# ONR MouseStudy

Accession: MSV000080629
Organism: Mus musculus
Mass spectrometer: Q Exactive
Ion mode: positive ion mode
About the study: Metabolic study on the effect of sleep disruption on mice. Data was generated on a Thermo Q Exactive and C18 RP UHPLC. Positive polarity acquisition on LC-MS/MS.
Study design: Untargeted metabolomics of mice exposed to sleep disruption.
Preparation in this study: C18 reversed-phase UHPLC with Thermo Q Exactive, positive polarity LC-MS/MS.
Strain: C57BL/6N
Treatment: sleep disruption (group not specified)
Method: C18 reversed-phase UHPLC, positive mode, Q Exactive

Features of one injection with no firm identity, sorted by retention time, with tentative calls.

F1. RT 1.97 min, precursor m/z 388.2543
strong (>30%): 89.0598 [C4H9O2+] 133.0860
medium (5-30%): 177.1123 [C8H17O4+] 371.2278 [C16H35O9+ (NH3 lost)]
weak (<5%): 70.0655 72.0811 84.0810 86.0966 87.0442 [C4H7O2+] 90.0631 107.0702 114.0661 116.0706 130.0864 131.0704 134.0891 178.1155 221.1383 239.1489 283.1744 327.2009 372.2315
Interpretation: [M+NH4]+ of C16H34O9, probably Octaethylene glycol, OCCOCCOCCOCCOCCOCCOCCOCCO. Class: Organooxygen compounds. Estimated probability 0.89.
Ranked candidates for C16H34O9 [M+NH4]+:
Octaethylene glycol, OCCOCCOCCOCCOCCOCCOCCOCCO: 0.89
none of these: 0.11

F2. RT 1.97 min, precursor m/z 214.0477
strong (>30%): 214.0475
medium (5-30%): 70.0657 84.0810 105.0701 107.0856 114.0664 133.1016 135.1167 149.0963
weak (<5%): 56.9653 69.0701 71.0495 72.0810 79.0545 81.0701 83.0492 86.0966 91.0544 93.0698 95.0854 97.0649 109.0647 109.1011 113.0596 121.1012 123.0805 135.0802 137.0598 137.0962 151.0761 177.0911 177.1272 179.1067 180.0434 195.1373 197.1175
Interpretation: Likely formula C10H9NO3 ([M+Na]+, ion C10H9NNaO3+).

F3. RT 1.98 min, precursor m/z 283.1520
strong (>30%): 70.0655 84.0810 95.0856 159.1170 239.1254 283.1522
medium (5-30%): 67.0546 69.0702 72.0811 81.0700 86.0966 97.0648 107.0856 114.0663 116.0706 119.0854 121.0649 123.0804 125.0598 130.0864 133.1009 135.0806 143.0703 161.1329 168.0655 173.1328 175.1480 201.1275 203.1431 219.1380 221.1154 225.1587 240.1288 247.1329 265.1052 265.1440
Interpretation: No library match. No confident formula. By mass alone: 173.1328 C13H17+, 159.1170 C12H15+, 119.0854 C9H11+, 116.0706 C5H10NO2+, 107.0856 C8H11+, 95.0856 C7H11+, 86.0966 C5H12N+, 84.0810 C5H10N+, 81.0700 C6H9+, 72.0811 C4H10N+, 70.0655 C4H8N+, 69.0702 C5H9+, 67.0546 C5H7+.

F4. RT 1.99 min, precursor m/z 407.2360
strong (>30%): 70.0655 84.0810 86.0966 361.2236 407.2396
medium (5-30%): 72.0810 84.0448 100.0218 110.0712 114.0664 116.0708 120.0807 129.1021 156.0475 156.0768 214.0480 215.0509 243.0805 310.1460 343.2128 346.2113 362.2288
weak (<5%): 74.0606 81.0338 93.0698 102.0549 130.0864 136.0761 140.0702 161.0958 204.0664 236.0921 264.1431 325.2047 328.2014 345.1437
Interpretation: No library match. No confident formula. By mass alone: 120.0807 C8H10N+, 116.0708 C5H10NO2+, 86.0966 C5H12N+, 84.0810 C5H10N+, 84.0448 C4H6NO+, 72.0810 C4H10N+, 70.0655 C4H8N+.

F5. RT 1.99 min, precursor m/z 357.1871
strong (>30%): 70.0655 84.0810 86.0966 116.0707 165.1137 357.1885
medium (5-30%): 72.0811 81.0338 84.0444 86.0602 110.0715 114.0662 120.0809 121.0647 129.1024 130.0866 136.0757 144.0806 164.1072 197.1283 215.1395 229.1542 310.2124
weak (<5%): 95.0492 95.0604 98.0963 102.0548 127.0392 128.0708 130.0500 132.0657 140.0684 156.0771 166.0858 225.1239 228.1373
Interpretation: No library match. No confident formula. By mass alone: 144.0806 C10H10N+, 120.0809 C8H10N+, 116.0707 C5H10NO2+, 102.0548 C4H8NO2+, 95.0604 C5H7N2+, 86.0966 C5H12N+, 86.0602 C4H8NO+, 84.0810 C5H10N+, 84.0444 C4H6NO+, 72.0811 C4H10N+, 70.0655 C4H8N+.

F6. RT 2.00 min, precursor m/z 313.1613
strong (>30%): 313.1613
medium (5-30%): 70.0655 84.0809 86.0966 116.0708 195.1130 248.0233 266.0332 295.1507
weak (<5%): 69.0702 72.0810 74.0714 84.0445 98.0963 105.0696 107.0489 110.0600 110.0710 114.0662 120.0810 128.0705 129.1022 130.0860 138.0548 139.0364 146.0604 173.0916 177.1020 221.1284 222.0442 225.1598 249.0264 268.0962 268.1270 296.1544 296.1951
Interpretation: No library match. No confident formula. Precursor loses H2O to 295.1507. By mass alone: 116.0708 C5H10NO2+, 110.0710 C5H8N3+, 105.0696 C8H9+, 98.0963 C6H12N+, 86.0966 C5H12N+, 84.0809 C5H10N+, 84.0445 C4H6NO+, 74.0714 C2H8N3+, 72.0810 C4H10N+, 70.0655 C4H8N+, 69.0702 C5H9+.

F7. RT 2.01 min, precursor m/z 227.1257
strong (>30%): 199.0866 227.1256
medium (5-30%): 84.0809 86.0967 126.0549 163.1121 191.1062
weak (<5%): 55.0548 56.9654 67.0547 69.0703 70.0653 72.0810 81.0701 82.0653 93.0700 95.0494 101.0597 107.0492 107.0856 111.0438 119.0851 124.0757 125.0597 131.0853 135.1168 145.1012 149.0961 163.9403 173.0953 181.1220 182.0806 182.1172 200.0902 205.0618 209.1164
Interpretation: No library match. No confident formula. Precursor loses H2O to 209.1164. By mass alone: 119.0851 C9H11+, 86.0967 C5H12N+, 84.0809 C5H10N+, 72.0810 C4H10N+, 70.0653 C4H8N+, 69.0703 C5H9+, 55.0548 C4H7+.

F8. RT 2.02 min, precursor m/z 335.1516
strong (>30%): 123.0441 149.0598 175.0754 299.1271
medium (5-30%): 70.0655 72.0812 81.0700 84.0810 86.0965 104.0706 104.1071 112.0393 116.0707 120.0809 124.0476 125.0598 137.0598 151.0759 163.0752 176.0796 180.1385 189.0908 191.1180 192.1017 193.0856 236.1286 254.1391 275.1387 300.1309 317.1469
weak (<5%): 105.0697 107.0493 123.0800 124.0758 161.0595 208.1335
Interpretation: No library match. No confident formula. By mass alone: 120.0809 C8H10N+, 116.0707 C5H10NO2+, 112.0393 C5H6NO2+, 104.1071 C5H14NO+, 104.0706 C4H10NO2+, 86.0965 C5H12N+, 84.0810 C5H10N+, 81.0700 C6H9+, 72.0812 C4H10N+, 70.0655 C4H8N+.

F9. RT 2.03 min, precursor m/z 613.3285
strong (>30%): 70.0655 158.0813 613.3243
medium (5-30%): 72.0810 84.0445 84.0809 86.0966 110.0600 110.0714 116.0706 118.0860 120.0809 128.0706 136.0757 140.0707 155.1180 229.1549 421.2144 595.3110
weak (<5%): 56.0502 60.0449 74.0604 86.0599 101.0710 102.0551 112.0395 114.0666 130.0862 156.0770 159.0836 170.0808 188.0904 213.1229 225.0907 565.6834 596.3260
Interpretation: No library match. No confident formula. By mass alone: 120.0809 C8H10N+, 118.0860 C5H12NO2+, 116.0706 C5H10NO2+, 86.0966 C5H12N+, 84.0809 C5H10N+, 84.0445 C4H6NO+, 72.0810 C4H10N+, 70.0655 C4H8N+.

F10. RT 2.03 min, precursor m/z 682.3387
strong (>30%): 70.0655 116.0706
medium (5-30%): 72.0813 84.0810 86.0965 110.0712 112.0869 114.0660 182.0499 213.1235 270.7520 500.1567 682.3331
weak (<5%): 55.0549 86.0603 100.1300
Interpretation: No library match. No confident formula. By mass alone: 116.0706 C5H10NO2+, 86.0965 C5H12N+, 84.0810 C5H10N+, 72.0813 C4H10N+, 70.0655 C4H8N+.

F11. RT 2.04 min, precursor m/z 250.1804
strong (>30%): 150.1278 [C10H16N+ (C5H8O2 lost)] 250.1802 [precursor]
medium (5-30%): 55.0548 [C4H7+ (C11H17NO2 lost)] 83.0494 [C5H7O+ (C10H17NO lost)] 84.0809 [C5H10N+ (C10H14O2 lost)] 86.0964 [C5H12N+ (C10H12O2 lost)] 101.0598 [C5H9O2+ (C10H15N lost)] 107.0492 [C7H7O+ (C8H17NO lost)] 137.0462 [C7H7NO2+•] 151.1217 205.1084 233.1161 234.1500 [C14H20NO2+ (CH4 lost)]
weak (<5%): 56.9653 69.0701 [C5H9+ (C10H15NO2 lost)] 70.0655 [C4H8N+ (C11H16O2 lost)] 72.0812 [C4H10N+ (C11H14O2 lost)] 81.0701 [C6H9+ (C9H15NO2 lost)] 93.0699 [C7H9+ (C8H15NO2 lost)] 95.0854 [C7H11+ (C8H13NO2 lost)] 105.0698 [C8H9+ (C7H15NO2 lost)] 107.0854 [C8H11+ (C7H13NO2 lost)] 120.0807 [C8H10N+ (C7H14O2 lost)] 121.0646 [C8H9O+ (C7H15NO lost)] 131.0856 [C10H11+ (C5H13NO2 lost)] 145.1012 [C11H13+ (C4H11NO2 lost)] 151.1332 159.1171 187.1120 [C13H15O+ (C2H9NO lost)] 191.1062 204.1025 207.0767 207.0991 232.1091 233.0558 233.0918
Interpretation: Best ion formula, uncertain: C15H24NO2+. Estimated probability 0.84.

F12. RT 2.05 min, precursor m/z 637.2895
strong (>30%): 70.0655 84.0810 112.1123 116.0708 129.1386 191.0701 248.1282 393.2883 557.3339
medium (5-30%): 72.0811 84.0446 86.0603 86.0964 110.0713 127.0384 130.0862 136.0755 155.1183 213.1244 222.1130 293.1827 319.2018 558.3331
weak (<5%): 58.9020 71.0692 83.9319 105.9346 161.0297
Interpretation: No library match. No confident formula. Precursor loses SO3 to 557.3339. By mass alone: 155.1183 C8H15N2O+, 129.1386 C7H17N2+, 116.0708 C5H10NO2+, 112.1123 C7H14N+, 86.0964 C5H12N+, 86.0603 C4H8NO+, 84.0810 C5H10N+, 84.0446 C4H6NO+, 72.0811 C4H10N+, 70.0655 C4H8N+.

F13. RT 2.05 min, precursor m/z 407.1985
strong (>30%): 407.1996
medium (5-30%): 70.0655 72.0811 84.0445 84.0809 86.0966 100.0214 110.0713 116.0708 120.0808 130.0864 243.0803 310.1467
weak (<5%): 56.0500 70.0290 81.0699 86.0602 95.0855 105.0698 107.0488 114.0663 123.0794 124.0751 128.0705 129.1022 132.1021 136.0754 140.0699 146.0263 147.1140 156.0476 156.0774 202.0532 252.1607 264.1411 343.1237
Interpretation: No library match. No confident formula. By mass alone: 120.0808 C8H10N+, 116.0708 C5H10NO2+, 105.0698 C8H9+, 95.0855 C7H11+, 86.0966 C5H12N+, 86.0602 C4H8NO+, 84.0809 C5H10N+, 84.0445 C4H6NO+, 81.0699 C6H9+, 72.0811 C4H10N+, 70.0655 C4H8N+, 70.0290 C3H4NO+, 56.0500 C3H6N+.

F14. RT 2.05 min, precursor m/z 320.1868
strong (>30%): 125.0961 [C8H13O+ (C10H13NO3 lost)] 320.1862 [precursor]
medium (5-30%): 55.0547 [C4H7+] 70.0654 [C4H8N+] 81.0700 [C6H9+] 84.0809 [C5H10N+] 85.0285 [C4H5O2+] 86.0967 [C5H12N+] 101.0598 [C5H9O2+] 107.0857 [C8H11+] 116.0707 [C5H10NO2+] 138.0914 [C8H12NO+ (C10H14O3 lost)] 143.1070 [C8H15O2+ (C10H11NO2 lost)] 184.0976 [C9H14NO3+ (C9H12O lost)] 196.0971 [C10H14NO3+ (C8H12O lost)] 220.1334 [C13H18NO2+ (C5H8O2 lost)]
weak (<5%): 59.0497 [C3H7O+] 69.0702 [C5H9+] 72.0811 [C4H10N+] 73.0287 [C3H5O2+] 84.0445 [C4H6NO+] 95.0856 [C7H11+] 107.0490 [C7H7O+] 110.0714 113.0235 [C5H5O3+] 120.0808 [C8H10N+] 124.0760 [C7H10NO+ (C11H16O3 lost)] 126.0991 130.0865 [C6H12NO2+ (C12H14O2 lost)] 131.0339 [C5H7O4+ (C13H19N lost)] 141.0180 [C6H5O4+ (C12H21N lost)] 159.0289 190.0865 [C11H12NO2+ (C7H14O2 lost)] 215.0708 221.1363 273.1608
Interpretation: Best ion formula, uncertain: C18H26NO4+. Estimated probability 0.64.

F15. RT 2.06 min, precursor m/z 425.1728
strong (>30%): 70.0655 [C4H8N+] 72.0811 [C4H10N+] 84.0810 [C5H10N+] 86.0966 [C5H12N+] 116.0707 [C5H10NO2+] 187.0390 [C11H7O3+] 255.1344 [C12H19N2O4+ (C11H6O2 lost)] 309.0752 [C18H13O5+ (C5H12N2O lost)] 408.1442 [C23H22NO6+ (NH3 lost)]
medium (5-30%): 56.0498 [C3H6N+] 74.0603 [C3H8NO+] 84.0445 [C4H6NO+] 86.0603 [C4H8NO+] 102.0552 [C4H8NO2+] 110.0714 112.0755 [C6H10NO+] 114.0663 120.0808 [C8H10N+] 129.1021 [C6H13N2O+] 130.0864 [C6H12NO2+] 136.0756 [C8H10NO+] 140.0684 152.0703 [C8H10NO2+] 156.0769 209.1290 [C11H17N2O2+] 242.0451 [C13H8NO4+ (C10H17NO2 lost)] 251.1400 [C13H19N2O3+ (C10H6O3 lost)] 277.0489 [C17H9O4+ (C6H16N2O2 lost)] 284.0925 [C16H14NO4+ (C7H11NO2 lost)] 371.2328 409.1484
weak (<5%): 60.0447 [C2H6NO+] 81.0703 [C6H9+] 105.0703 [C8H9+] 126.0547 [C6H8NO2+] 147.1128 [C6H15N2O2+]
Interpretation: Likely formula C23H24N2O6 ([M+H]+, ion C23H25N2O6+). A better scan would help confirm this. Estimated probability 0.72.

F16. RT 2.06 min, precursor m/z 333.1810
strong (>30%): 333.1807 [precursor]
medium (5-30%): 116.0707 [C5H10NO2+] 123.0441 [C7H7O2+] 233.1286 [C13H17N2O2+ (C5H8O2 lost)]
weak (<5%): 55.0548 [C4H7+] 70.0655 [C4H8N+] 72.0812 [C4H10N+] 81.0700 [C6H9+] 84.0810 [C5H10N+] 86.0601 [C4H8NO+] 86.0967 [C5H12N+] 87.0443 [C4H7O2+] 101.0598 [C5H9O2+] 104.0707 [C4H10NO2+] 110.0710 120.0809 [C8H10N+] 121.0648 130.0860 [C6H12NO2+] 132.1015 [C6H14NO2+] 133.0759 [C8H9N2+] 137.0598 [C8H9O2+ (C10H16N2O2 lost)] 149.0597 [C9H9O2+ (C9H16N2O2 lost)] 161.0599 [C10H9O2+ (C8H16N2O2 lost)] 170.0602 [C11H8NO+ (C7H17NO3 lost)] 173.1283 [C8H17N2O2+ (C10H8O2 lost)] 175.0750 [C11H11O2+ (C7H14N2O2 lost)] 191.1188 [C11H15N2O+ (C7H10O3 lost)] 201.1240 [C9H17N2O3+ (C9H8O lost)] 229.0969 [C13H13N2O2+ (C5H12O2 lost)] 233.1521 234.1323 247.1084 [C13H15N2O3+ (C5H10O lost)] 279.1008 297.1120 298.1135 315.1322
Interpretation: Best ion formula, uncertain: C18H25N2O4+. Estimated probability 0.54.
